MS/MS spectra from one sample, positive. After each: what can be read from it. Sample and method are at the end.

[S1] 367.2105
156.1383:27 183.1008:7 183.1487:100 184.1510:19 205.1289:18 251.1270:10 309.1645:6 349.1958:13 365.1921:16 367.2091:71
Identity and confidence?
Best ion formula, uncertain: C18H32NaO6+. This spectrum alone may not be enough to confirm it. Much of the strong signal is not assigned to this ion. Elutes at 219 s.

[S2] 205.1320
102.0576:1 147.1205:1 149.0983:1 159.0979:1 178.1197:11[C9H17NNaO+] 179.1242:1 193.0839:1 196.1322:2 197.0488:1 205.1324:100[C10H18N2NaO+ precursor]
What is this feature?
Best ion formula, uncertain: C10H18N2NaO+. Estimated probability 0.85. Elutes at 220 s.

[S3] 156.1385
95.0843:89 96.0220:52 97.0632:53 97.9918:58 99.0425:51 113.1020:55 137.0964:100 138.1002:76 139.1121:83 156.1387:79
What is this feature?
The ion is C9H18NO+. Much of the strong signal is not assigned to this ion. Elutes at 221 s.

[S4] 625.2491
181.0493:100[C9H9O4+] 182.0531:12 199.0613:10[C9H11O5+] 209.0816:6[C11H13O4+] 247.1344:5[C15H19O3+] 265.1432:37[C15H21O4+] 266.1436:8 313.0889:8 343.1038:26[C15H19O9+] 344.1037:6
What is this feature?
C30H41O14+; most likely C30H40O14 as [M+H]+. No structure assigned. Estimated probability 0.82. Elutes at 221 s.
Possible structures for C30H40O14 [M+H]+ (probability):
  COc1cc(C(=O)OCC2OC(OC3CC4(C)COC(C)(C3)C4(O)C=CC(C)=CC(=O)O)C(O)C(O)C2O)cc(OC)c1O, p=20%
  none of these, p=80%

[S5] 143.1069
79.0562:6 83.0544:8 83.0848:11[C6H11+] 97.0684:8 97.1007:58[C7H13+] 98.1060:6 107.0870:15 125.0965:100[C8H13O+] 126.0987:17 143.1071:93[C8H15O2+ precursor]
What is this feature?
C8H15O2+; most likely C8H14O2 as [M+H]+. No structure assigned. This scan alone may not settle the call. Estimated probability 0.92. Elutes at 222 s.
Possible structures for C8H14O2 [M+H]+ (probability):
  gamma-Octanolactone, CCCCC1CCC(=O)O1, p=9%
  3,6-Octanedione, CCC(=O)CCC(=O)CC, p=4%
  6-methylheptane-2,5-dione, CC(=O)CCC(=O)C(C)C, p=3%
  3-methylheptane-2,6-dione, CC(=O)CCC(C)C(C)=O, p=3%
  2,5-Octanedione, CCCC(=O)CCC(C)=O, p=3%
  none of these, p=78%

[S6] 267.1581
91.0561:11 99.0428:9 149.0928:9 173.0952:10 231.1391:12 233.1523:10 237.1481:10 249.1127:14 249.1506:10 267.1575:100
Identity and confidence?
The ion is C15H23O4+. This scan alone may not settle the call. Elutes at 224 s.

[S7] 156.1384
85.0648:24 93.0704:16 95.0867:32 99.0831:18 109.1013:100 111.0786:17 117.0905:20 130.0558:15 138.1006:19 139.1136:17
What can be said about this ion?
The ion is C9H18NO+. Elutes at 224 s.

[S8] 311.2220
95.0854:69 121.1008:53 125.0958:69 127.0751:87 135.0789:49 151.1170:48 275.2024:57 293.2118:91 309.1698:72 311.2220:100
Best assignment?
The ion is C18H31O4+. Much of the strong signal is not assigned to this ion. Elutes at 225 s.

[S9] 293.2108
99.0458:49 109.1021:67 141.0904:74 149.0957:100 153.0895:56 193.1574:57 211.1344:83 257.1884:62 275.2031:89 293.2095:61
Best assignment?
The ion is C18H29O3+. This scan alone may not settle the call. Elutes at 225 s.

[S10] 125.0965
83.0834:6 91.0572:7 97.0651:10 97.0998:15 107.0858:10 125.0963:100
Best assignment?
The ion is C8H13O+. This scan alone may not settle the call. Elutes at 225 s.

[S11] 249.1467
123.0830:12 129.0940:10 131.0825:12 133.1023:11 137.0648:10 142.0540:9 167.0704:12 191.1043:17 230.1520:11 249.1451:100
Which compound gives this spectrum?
[M+Na]+ of C13H22O3; best candidate, uncertain: Methyl dihydrojasmonate, CCCCCC1C(=O)CCC1CC(=O)OC. Elutes at 225 s.

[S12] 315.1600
107.0489:21[C7H7O+] 211.0757:53[C14H11O2+] 212.0812:9 225.0904:21[C15H13O2+] 237.0893:17 241.0852:9[C15H13O3+] 279.1378:100[C19H19O2+] 280.1394:22 281.1525:10 297.1472:28[C19H21O3+]
What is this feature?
[M+H]+ of C19H22O4; a weak lead is Oc1ccc2cc1Oc1ccc(cc1)CCC(O)CC(O)CC2 or something close to it. Estimated probability 0.50. Elutes at 226 s.
Possible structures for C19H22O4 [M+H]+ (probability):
  Oc1ccc2cc1Oc1ccc(cc1)CCC(O)CC(O)CC2, p=32%
  Oc1ccc2cc1Oc1ccc(cc1)CCCCC(O)C(O)C2 (in silico), p=4%
  Oc1ccc2cc1Oc1ccc(cc1)C(O)CCCC(O)CC2, p=4%
  Oc1ccc2cc1Oc1ccc(cc1)C(O)CC(O)CCCC2, p=3%
  none of these, p=57%

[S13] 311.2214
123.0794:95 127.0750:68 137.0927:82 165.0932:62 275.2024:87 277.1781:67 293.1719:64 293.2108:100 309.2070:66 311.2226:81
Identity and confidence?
The ion is C18H31O4+. Elutes at 226 s.

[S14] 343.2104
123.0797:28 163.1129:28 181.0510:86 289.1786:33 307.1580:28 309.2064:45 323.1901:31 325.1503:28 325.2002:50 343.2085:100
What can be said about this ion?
Losses from the precursor: H2O to 325.2002, 3 H2O to 289.1786. No formula scored well. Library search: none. Elutes at 227 s.

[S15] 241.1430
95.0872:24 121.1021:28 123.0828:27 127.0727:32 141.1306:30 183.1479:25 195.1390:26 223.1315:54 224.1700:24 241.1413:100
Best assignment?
Losses from the precursor: H2O to 223.1315. Small ions: 121.1021 C9H13+. No formula scored well. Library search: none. Elutes at 227 s.

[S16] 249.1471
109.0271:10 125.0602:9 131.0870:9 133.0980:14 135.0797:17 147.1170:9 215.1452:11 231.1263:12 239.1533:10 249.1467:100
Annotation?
Best ion formula, uncertain: C13H22NaO3+. This scan alone may not settle the call. Elutes at 228 s.

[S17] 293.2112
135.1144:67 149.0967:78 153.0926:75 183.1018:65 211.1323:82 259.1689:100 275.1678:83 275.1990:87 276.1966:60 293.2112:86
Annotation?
The ion is C18H29O3+. Much of the strong signal is not assigned to this ion. Elutes at 228 s.

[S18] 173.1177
93.0707:21[C7H9+] 95.0845:80[C7H11+] 109.1007:24[C8H13+] 113.0950:50 114.0999:19 119.0860:23[C9H11+] 137.0960:49[C9H13O+] 155.1076:100[C9H15O2+] 156.1140:27 173.1161:36[C9H17O3+ precursor]
Identity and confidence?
C9H17O3+; most likely C9H16O3 as [M+H]+. No structure assigned. This scan alone may not settle the call. Estimated probability 0.90. Elutes at 230 s.
Possible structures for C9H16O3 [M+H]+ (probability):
  4-oxononanoic acid, CCCCCC(=O)CCC(=O)O, p=18%
  6-(2-hydroxybutyl)oxan-2-one, CCC(O)CC1CCCC(=O)O1, p=5%
  none of these, p=77%

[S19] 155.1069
85.0275:16[C4H5O2+] 93.0705:15[C7H9+] 95.0863:43[C7H11+] 96.9965:6 99.0809:11[C6H11O+] 109.1018:29[C8H13+] 119.0858:16[C9H11+] 127.1120:9[C8H15O+] 137.0961:66[C9H13O+] 155.1069:100[C9H15O2+ precursor]
Which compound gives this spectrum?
C9H15O2+; most likely C9H14O2 as [M+H]+. No structure assigned. Estimated probability 0.89. Elutes at 230 s.
Possible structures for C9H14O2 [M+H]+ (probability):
  5-pent-1-enyloxolan-2-one, CCCC=CC1CCC(=O)O1, p=14%
  5-(3-methylbut-1-enyl)oxolan-2-one, CC(C)C=CC1CCC(=O)O1, p=4%
  none of these, p=82%

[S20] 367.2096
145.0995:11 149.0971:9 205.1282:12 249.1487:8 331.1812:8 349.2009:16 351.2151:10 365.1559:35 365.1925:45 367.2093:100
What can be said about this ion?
Best ion formula, uncertain: C18H32NaO6+. Elutes at 230 s.

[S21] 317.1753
107.0494:100[C7H7O+] 133.0660:22 147.0809:18[C10H11O+] 149.0579:9 187.1113:34[C13H15O+] 188.1128:8 281.1536:23[C19H21O2+] 282.1590:9 299.1446:10 299.1813:7
What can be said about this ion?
C19H25O4+; most likely C19H24O4 as [M+H]+. No structure assigned. Estimated probability 0.78. Elutes at 231 s.

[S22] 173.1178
91.0541:11[C7H7+] 95.0855:100[C7H11+] 109.0989:18 113.0970:36[C7H13O+] 114.0953:15 119.0850:15[C9H11+] 127.1107:13 137.0975:34 155.1063:52[C9H15O2+] 156.1069:12
What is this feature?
C9H17O3+; most likely C9H16O3 as [M+H]+. No structure assigned. Estimated probability 0.80. Elutes at 231 s.

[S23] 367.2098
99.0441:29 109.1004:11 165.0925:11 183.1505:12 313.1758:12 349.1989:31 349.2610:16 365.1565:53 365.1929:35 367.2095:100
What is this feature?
Best ion formula, uncertain: C20H31O6+. This scan alone may not settle the call. Elutes at 232 s.

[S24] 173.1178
93.0700:25[C7H9+] 95.0850:100[C7H11+] 101.0558:15 113.0622:18 113.0960:45[C7H13O+] 114.1004:31 119.0857:23[C9H11+] 137.0967:88[C9H13O+] 155.1061:92[C9H15O2+] 173.1163:22[C9H17O3+ precursor]
Best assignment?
C9H17O3+; most likely C9H16O3 as [M+H]+. No structure assigned. This scan alone may not settle the call. Estimated probability 0.81. Elutes at 233 s.

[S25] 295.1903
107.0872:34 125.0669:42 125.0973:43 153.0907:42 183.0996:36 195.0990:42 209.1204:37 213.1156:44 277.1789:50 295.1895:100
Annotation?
The ion is C17H27O4+. Much of the strong signal is not assigned to this ion. Elutes at 234 s.

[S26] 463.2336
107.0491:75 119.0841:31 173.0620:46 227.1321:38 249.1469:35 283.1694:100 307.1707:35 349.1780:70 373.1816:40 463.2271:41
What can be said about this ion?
[M+H]+ of C25H34O8; a weak lead is OCC1OC(OC(CCCCc2ccc(O)cc2)CCc2ccc(O)cc2)C(O)C(O)C1O or something close to it. Elutes at 234 s.

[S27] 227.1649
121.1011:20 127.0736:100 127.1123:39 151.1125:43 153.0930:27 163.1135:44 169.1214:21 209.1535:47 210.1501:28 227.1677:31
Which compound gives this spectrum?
Best ion formula, uncertain: C13H23O3+. Elutes at 235 s.

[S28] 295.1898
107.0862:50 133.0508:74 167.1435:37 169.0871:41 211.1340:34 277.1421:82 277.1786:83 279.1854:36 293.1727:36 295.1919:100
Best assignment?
The ion is C17H27O4+. This scan alone may not settle the call. Elutes at 235 s.

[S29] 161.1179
83.0852:5[C6H11+] 99.0805:100[C6H11O+] 100.0852:14 117.0925:5 136.0775:5 143.1063:20[C8H15O2+] 161.1208:16
Identity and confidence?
Best ion formula, uncertain: C8H17O3+. This scan alone may not settle the call. Estimated probability 0.82. Elutes at 236 s.

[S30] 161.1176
99.0810:100[C6H11O+] 100.0843:14 100.9932:4 117.0911:7[C6H13O2+] 133.0680:4 139.0246:5 143.1064:15[C8H15O2+] 147.0386:5 148.0721:5 161.1173:32[C8H17O3+ precursor]
Which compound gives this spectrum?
C8H17O3+; most likely C8H16O3 as [M+H]+. No structure assigned. This scan alone may not settle the call. Estimated probability 0.77. Elutes at 237 s.
Possible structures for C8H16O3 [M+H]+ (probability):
  2-hydroxyethyl hexanoate, CCCCCC(=O)OCCO, p=16%
  none of these, p=84%

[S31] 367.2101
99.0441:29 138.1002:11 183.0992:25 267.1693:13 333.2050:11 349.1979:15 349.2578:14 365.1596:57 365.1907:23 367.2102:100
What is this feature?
Best ion formula, uncertain: C20H31O6+. This scan alone may not settle the call. Elutes at 238 s.

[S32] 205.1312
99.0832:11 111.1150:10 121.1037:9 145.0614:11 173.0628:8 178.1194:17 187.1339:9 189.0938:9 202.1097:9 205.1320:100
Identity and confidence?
Best ion formula, uncertain: C10H18N2NaO+. Another ion of the same compound would help confirm this. Elutes at 239 s.

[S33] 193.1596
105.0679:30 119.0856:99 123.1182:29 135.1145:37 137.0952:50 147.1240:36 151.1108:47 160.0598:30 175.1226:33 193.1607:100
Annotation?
Small ions: 119.0856 C9H11+. Ranked ion formulas (unconfirmed): C13H21O+ (30% of fragment height). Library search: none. Elutes at 239 s.

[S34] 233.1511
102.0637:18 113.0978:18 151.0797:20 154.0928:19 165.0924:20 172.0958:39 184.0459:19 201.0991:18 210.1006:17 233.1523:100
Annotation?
Best ion formula, uncertain: C13H22NaO2+. Another ion of the same compound would help confirm this. Much of the strong signal is not assigned to this ion. Elutes at 239 s.

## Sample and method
Listed for the study as a whole: Homo sapiens, environmental samples
Instrument: maXis
Preparation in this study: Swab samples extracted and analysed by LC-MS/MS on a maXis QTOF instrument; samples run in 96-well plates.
Material: house wall surface
Study: Amazon skin and environmental samples
